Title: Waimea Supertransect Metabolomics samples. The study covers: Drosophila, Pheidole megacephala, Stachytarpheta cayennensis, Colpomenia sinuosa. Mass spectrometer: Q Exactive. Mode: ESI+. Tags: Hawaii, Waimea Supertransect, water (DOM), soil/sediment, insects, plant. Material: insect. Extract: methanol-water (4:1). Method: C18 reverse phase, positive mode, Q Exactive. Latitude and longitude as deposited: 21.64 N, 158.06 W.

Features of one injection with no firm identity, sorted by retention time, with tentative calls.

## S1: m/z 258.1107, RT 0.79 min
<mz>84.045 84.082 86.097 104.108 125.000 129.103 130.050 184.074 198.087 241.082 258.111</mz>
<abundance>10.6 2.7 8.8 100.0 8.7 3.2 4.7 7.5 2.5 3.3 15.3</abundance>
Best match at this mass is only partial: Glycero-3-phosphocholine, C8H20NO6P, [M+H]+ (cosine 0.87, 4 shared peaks). Candidate ion formulas, none certain: C8H21NO6P+ (score 0.80, explains 70%); C10H21KNO4+ (score 0.10, explains 70%). If right, neutral C8H20NO6P, [M+H]+. Under C8H21NO6P+: fragment formulas: 184.074 C5H15NO4P+, 130.050 C5H8NO3+, 125.000 C2H6O4P+, 104.108 C5H14NO+, 86.097 C5H12N+, 84.045 C4H6NO+.

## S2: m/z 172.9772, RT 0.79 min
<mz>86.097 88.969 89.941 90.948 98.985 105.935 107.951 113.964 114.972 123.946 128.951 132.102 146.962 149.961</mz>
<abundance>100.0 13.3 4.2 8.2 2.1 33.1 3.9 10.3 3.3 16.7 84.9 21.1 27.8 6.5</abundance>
Reads as inorganic or metal-containing ion.

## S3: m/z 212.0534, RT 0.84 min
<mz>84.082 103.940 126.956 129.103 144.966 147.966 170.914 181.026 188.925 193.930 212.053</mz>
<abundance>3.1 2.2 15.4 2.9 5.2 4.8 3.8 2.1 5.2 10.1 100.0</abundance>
Composition C7H11NNaO5+; not identified further. This ion alone may not settle the call.

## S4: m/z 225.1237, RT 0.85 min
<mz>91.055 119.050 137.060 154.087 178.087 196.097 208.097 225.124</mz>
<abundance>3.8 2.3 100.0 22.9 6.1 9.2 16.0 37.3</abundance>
[M+H]+ of C11H16N2O3; best candidate, uncertain: NCCC(=O)NCCc1ccc(O)c(O)c1.
Candidates, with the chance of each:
NCCC(=O)NCCc1ccc(O)c(O)c1 as [M+H]+, p=70%
N-[2-(3,4-dihydroxyphenyl)ethyl]prop-2-enamide, C=CC(=O)NCCc1ccc(O)c(O)c1 as [M+NH4]+, p=6%
none of these, p=24%
Peak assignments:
137.060 C8H9O2+ (loss of C3H8N2O)
154.087 C8H12NO2+ (loss of C3H5NO)
178.087 C10H12NO2+ (loss of CH5NO)
196.097 C10H14NO3+ (loss of CH3N)
208.097 C11H14NO3+ (loss of NH3)
225.124 C11H17N2O3+ (precursor)

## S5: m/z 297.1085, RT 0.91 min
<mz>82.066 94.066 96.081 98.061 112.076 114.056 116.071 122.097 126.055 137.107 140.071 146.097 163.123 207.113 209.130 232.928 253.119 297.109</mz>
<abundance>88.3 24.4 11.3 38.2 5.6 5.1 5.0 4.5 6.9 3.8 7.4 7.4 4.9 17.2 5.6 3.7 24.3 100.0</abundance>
Tentatively Aspartyltyrosine, NC(CC(=O)O)C(=O)NC(Cc1ccc(O)cc1)C(=O)O or a related isomer (C13H16N2O6, [M+H]+). Class: Carboxylic acids and derivatives. A better scan would help confirm this.
Candidates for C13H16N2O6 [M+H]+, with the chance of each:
Aspartyltyrosine, NC(CC(=O)O)C(=O)NC(Cc1ccc(O)cc1)C(=O)O, p=59%
NC(CC(=O)NC(Cc1ccc(O)cc1)C(=O)O)C(=O)O, p=3%
none of these, p=38%
Peak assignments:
82.066 C5H8N+
94.066 C6H8N+
96.081 C6H10N+
98.061 C5H8NO+
112.076 C6H10NO+
114.056 C5H8NO2+
116.071 C5H10NO2+
122.097 C8H12N+
126.055 C6H8NO2+
137.107 C8H13N2+
140.071 C7H10NO2+
146.097 C10H12N+
163.123 C10H15N2+
207.113 C11H15N2O2+ (loss of C2H2O4)
209.130 C11H17N2O2+ (loss of C2O4)
253.119 C12H17N2O4+ (loss of CO2)
297.109 C13H17N2O6+ (precursor)

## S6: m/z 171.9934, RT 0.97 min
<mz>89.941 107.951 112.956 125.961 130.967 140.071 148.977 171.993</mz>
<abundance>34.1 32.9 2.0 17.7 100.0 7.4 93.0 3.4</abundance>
Reads as inorganic or metal-containing ion.

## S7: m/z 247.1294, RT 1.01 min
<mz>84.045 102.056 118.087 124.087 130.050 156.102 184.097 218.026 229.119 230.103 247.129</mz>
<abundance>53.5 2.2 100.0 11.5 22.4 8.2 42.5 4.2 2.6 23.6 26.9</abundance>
Likely gamma-glutamylvaline, CC(C)C(NC(=O)CCC(N)C(=O)O)C(=O)O (C10H18N2O5, [M+H]+). Class: Carboxylic acids and derivatives.
Candidates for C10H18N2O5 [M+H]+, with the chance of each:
gamma-glutamylvaline, CC(C)C(NC(=O)CCC(N)C(=O)O)C(=O)O, p=72%
2-amino-5-[[(1S)-1-carboxybutyl]amino]-5-oxopentanoic acid, CCCC(NC(=O)CCC(N)C(=O)O)C(=O)O, p=8%
none of these, p=20%
Peak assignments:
84.045 C4H6NO+
118.087 C5H12NO2+ from *NC(C(=O)O)C(C)C
130.050 C5H8NO3+ from *C(=O)CCC(N)C(=O)O
156.102 C8H14NO2+ (loss of C2H5NO3)
184.097 C9H14NO3+ (loss of CH5NO2)
230.103 C10H16NO5+ (loss of NH3)
247.129 C10H19N2O5+ (precursor)

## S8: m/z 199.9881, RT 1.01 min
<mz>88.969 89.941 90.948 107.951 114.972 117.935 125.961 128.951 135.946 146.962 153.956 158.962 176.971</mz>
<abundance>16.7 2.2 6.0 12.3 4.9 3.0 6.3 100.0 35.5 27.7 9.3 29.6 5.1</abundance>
Reads as inorganic or metal-containing ion.

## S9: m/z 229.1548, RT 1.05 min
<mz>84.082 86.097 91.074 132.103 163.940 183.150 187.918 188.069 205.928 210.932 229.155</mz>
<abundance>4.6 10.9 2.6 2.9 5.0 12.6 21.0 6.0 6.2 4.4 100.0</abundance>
Tentative composition C11H21N2O3+.

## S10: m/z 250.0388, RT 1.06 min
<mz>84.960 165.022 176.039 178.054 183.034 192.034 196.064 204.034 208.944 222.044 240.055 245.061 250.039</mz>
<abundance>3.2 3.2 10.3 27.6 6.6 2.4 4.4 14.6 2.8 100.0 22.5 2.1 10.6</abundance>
Likely calcium adduct ion: CaC10H12NO4+.

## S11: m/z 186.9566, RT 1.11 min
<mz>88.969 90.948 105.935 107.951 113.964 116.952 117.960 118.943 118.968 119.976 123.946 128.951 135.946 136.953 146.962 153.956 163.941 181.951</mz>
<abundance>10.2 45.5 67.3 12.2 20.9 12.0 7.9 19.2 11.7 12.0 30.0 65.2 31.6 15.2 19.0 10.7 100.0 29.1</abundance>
Reads as inorganic or metal-containing ion.

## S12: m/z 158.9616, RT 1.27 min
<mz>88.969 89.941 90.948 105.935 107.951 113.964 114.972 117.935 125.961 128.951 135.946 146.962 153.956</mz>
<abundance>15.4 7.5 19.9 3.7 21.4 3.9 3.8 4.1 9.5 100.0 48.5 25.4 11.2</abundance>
Reads as inorganic or metal-containing ion.

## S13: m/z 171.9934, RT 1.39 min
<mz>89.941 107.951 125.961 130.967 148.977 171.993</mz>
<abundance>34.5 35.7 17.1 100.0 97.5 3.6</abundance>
Reads as inorganic or metal-containing ion.

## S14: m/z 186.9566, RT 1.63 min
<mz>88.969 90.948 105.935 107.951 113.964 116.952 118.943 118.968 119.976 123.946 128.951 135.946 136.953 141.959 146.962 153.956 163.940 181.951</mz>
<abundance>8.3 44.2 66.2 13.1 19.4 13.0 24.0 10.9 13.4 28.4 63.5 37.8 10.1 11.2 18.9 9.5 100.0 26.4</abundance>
Reads as inorganic or metal-containing ion.

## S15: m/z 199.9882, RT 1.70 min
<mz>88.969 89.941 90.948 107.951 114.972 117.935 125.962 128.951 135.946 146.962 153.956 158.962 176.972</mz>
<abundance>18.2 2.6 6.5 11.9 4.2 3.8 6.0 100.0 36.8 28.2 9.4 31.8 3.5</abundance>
Reads as inorganic or metal-containing ion.

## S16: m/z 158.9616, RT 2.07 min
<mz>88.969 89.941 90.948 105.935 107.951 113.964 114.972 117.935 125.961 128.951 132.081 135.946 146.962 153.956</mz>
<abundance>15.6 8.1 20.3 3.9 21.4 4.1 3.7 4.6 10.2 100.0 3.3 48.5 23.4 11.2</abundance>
Reads as inorganic or metal-containing ion.

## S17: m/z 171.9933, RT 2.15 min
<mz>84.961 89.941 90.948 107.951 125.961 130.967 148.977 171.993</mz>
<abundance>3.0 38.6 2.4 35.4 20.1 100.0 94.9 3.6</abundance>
Reads as inorganic or metal-containing ion.

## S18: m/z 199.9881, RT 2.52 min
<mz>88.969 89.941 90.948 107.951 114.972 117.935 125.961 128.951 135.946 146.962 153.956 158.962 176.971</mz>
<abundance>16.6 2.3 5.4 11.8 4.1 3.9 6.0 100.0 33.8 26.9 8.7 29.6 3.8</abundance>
Reads as inorganic or metal-containing ion.

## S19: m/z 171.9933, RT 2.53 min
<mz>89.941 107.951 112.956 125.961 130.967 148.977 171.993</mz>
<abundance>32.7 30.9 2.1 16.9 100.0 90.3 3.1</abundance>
Reads as inorganic or metal-containing ion.

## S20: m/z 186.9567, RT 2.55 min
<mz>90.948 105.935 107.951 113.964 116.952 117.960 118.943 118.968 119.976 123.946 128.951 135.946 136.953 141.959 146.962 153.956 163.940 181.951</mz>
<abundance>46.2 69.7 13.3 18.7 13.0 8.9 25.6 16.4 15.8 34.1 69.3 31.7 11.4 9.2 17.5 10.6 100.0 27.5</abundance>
Reads as inorganic or metal-containing ion.

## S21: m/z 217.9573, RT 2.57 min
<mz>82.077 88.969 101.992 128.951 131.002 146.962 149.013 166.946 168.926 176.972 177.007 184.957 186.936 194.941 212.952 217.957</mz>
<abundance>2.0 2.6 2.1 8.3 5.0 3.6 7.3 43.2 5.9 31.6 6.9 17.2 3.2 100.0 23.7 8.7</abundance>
Reads as inorganic or metal-containing ion.

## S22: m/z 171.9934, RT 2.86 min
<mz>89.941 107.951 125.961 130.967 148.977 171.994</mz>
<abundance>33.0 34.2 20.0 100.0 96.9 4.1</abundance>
Reads as inorganic or metal-containing ion.

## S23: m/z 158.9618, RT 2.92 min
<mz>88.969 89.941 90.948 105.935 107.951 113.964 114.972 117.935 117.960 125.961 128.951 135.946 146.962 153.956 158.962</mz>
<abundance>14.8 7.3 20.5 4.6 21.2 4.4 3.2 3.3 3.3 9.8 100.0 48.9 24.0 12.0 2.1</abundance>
Reads as inorganic or metal-containing ion.

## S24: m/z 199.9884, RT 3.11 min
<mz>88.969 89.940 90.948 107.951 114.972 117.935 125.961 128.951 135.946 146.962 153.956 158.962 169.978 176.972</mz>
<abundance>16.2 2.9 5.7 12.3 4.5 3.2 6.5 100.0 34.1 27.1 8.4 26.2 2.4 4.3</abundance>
Reads as inorganic or metal-containing ion.

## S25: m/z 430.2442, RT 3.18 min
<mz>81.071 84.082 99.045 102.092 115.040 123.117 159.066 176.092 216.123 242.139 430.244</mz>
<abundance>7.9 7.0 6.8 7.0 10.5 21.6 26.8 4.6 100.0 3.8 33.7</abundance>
Likely COC(=O)CCC(=O)OCCN1C(C)(C)CC(OC(=O)CCC(=O)OC)CC1(C)C (C21H35NO8, [M+H]+). Class: Carboxylic acids and derivatives.
Candidates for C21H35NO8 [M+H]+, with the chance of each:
COC(=O)CCC(=O)OCCN1C(C)(C)CC(OC(=O)CCC(=O)OC)CC1(C)C, p=77%
none of these, p=23%
Peak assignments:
81.071 C6H9+
84.082 C5H10N+ tetrahydropyridinium (piperidine type)
99.045 C5H7O2+
102.092 C5H12NO+
115.040 C5H7O3+ from *C(=O)CCC(=O)OC
123.117 C9H15+
159.066 C7H11O4+ from *CCOC(=O)CCC(=O)OC
176.092 C7H14NO4+
216.123 C10H18NO4+
430.244 C21H36NO8+ (precursor)
